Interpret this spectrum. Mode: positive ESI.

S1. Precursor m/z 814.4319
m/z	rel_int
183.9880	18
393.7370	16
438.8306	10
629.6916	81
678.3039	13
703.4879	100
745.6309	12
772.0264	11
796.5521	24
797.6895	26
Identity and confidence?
Composition C51H60NO8+; not identified further. A better scan would help confirm this. Some main peaks are unassigned, so the spectrum may be mixed. Eluted at 17.8 min.

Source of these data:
Sample origin: Homo sapiens
Mass spectrometer: LTQ Orbitrap Velos
Run details: treatment: mock infection (no virus); time: 24 h; method: lipidomics LC-MS/MS, positive mode, HSS T3, LTQ Orbitrap Velos; material: primary lung fibroblasts
Study: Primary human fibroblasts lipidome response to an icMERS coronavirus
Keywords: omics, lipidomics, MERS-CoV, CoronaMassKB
